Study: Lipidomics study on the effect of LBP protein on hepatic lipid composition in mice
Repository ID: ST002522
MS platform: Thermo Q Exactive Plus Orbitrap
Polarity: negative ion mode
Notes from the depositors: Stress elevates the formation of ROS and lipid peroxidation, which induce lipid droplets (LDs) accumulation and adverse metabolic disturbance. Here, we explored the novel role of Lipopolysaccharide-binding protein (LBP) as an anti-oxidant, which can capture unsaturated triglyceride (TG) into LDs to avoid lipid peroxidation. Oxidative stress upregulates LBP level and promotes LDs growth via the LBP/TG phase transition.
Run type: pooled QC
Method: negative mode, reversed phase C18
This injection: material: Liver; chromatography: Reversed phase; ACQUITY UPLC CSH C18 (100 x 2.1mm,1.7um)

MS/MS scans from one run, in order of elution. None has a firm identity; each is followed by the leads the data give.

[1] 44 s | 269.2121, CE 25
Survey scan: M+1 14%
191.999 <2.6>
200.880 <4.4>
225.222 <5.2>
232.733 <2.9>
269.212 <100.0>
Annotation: Ion formula probably C16H29O3-.

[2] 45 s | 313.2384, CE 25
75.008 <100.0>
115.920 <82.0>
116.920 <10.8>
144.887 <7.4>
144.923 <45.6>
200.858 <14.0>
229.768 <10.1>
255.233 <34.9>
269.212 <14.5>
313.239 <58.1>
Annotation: Likely formula C18H34O4 ([M-H]-, ion C18H33O4-). The spectrum may be mixed.

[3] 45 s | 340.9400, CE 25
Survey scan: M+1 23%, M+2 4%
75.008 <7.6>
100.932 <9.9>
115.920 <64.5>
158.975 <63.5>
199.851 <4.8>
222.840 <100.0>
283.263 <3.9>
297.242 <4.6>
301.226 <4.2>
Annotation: Reads as inorganic or metal-containing ion. (p = 0.80)

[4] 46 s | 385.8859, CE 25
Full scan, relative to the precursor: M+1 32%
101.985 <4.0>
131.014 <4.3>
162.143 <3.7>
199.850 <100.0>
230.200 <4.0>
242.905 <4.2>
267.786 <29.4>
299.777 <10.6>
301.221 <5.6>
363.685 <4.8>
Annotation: Reads as inorganic or metal-containing ion. This scan alone may not settle the call. (p = 0.78)

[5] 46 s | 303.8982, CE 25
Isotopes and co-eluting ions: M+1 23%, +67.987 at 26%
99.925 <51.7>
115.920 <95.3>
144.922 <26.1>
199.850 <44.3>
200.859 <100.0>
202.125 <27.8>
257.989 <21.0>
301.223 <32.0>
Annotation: Reads as inorganic or metal-containing ion. (p = 0.80)

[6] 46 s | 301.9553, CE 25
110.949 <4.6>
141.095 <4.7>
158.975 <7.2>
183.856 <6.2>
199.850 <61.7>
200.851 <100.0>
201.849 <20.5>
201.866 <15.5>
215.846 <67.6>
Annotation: Reads as inorganic or metal-containing ion. (p = 0.80) The spectrum may be mixed.

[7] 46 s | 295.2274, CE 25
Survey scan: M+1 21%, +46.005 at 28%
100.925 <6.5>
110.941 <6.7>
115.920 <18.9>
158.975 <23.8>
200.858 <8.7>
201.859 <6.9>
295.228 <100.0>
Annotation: Reads as inorganic or metal-containing ion. This scan alone may not settle the call. (p = 0.78)

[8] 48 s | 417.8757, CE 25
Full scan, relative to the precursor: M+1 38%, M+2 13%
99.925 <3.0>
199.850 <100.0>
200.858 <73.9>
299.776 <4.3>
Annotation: Reads as inorganic or metal-containing ion. (p = 0.80)

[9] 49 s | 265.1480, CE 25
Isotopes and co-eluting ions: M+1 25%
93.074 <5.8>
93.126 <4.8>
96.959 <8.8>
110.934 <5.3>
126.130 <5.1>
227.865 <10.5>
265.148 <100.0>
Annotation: Reads as inorganic or metal-containing ion. This scan alone may not settle the call. (p = 0.78)

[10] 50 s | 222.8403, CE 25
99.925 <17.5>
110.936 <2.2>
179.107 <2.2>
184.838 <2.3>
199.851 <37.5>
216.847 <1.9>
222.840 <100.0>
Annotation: Reads as inorganic or metal-containing ion. (p = 0.80)

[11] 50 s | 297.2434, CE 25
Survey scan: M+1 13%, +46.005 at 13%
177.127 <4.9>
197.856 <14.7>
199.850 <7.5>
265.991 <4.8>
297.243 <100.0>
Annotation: Ion formula probably C18H33O3-.

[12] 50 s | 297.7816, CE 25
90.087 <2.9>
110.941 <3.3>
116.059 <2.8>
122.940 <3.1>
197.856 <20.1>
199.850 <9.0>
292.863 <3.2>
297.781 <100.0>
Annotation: Reads as inorganic or metal-containing ion. (p = 0.65)

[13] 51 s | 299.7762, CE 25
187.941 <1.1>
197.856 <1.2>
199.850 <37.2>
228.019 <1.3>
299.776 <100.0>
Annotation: Reads as inorganic or metal-containing ion. (p = 0.80)

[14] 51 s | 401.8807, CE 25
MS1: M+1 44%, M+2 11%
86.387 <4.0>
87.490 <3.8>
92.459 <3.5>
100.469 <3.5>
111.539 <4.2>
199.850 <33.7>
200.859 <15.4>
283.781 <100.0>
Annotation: Reads as inorganic or metal-containing ion. (p = 0.80)

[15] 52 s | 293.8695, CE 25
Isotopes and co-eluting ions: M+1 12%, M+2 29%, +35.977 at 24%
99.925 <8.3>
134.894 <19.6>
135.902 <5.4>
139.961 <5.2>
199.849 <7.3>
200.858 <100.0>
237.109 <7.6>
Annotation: Reads as inorganic or metal-containing ion. (p = 0.80)

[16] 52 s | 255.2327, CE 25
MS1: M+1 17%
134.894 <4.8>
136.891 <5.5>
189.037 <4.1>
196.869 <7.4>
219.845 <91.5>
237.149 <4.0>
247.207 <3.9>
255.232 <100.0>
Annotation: Ion formula probably C16H31O2-. This scan alone may not settle the call.

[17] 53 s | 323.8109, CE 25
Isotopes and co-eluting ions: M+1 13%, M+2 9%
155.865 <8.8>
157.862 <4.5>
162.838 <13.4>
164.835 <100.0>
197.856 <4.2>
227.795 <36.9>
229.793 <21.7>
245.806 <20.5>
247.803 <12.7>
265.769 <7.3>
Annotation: Reads as inorganic or metal-containing ion. (p = 0.80)

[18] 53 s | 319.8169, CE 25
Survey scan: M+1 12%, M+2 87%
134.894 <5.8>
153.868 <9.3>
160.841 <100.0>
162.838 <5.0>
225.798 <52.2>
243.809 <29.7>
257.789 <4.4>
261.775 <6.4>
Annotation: Reads as inorganic or metal-containing ion. (p = 0.80)

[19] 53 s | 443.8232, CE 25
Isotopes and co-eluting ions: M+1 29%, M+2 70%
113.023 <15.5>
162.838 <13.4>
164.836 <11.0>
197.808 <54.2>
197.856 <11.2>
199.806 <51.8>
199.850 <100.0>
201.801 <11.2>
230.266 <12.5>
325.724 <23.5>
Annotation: Reads as inorganic or metal-containing ion. (p = 0.80)

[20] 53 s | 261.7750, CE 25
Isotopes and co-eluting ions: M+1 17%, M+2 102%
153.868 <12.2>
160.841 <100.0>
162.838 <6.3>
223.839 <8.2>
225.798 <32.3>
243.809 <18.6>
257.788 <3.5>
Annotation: Reads as inorganic or metal-containing ion. (p = 0.80)

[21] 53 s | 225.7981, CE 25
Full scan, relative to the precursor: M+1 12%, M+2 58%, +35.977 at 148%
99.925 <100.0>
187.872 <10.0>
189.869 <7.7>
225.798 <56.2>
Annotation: Reads as inorganic or metal-containing ion. (p = 0.80)

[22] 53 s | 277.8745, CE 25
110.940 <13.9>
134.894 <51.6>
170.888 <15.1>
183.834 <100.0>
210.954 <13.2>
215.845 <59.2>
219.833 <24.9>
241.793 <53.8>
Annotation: Reads as inorganic or metal-containing ion. (p = 0.80)

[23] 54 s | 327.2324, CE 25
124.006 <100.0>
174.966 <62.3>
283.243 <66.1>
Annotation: Ion formula probably C22H31O2-. Possibly formed in the source. The spectrum may be mixed.

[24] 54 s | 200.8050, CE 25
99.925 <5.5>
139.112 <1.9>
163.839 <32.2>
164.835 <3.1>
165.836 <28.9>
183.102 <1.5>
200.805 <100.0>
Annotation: Reads as inorganic or metal-containing ion. (p = 0.80) The spectrum may be mixed.

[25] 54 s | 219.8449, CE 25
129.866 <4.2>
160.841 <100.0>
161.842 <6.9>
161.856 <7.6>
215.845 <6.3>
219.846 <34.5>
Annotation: Reads as inorganic or metal-containing ion. This scan alone may not settle the call. (p = 0.78) The spectrum may be mixed.

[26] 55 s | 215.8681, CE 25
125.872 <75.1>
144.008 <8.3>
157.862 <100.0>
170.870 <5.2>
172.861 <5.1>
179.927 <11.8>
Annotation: Reads as inorganic or metal-containing ion. (p = 0.80) The spectrum may be mixed.

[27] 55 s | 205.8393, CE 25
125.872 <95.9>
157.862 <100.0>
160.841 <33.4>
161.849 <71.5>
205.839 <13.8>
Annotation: Reads as inorganic or metal-containing ion. (p = 0.80)

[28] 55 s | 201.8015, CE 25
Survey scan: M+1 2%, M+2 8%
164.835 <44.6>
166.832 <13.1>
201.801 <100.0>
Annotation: Reads as inorganic or metal-containing ion. This scan alone may not settle the call. (p = 0.78)

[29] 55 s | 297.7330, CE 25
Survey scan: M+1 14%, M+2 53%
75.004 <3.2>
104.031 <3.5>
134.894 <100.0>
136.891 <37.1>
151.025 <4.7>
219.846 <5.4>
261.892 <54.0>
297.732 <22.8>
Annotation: Reads as inorganic or metal-containing ion. (p = 0.80)

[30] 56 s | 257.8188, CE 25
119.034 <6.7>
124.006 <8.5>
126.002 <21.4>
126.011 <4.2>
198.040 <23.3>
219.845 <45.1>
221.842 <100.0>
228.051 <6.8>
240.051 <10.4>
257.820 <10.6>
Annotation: Reads as inorganic or metal-containing ion. This scan alone may not settle the call. (p = 0.78) The spectrum may be mixed.
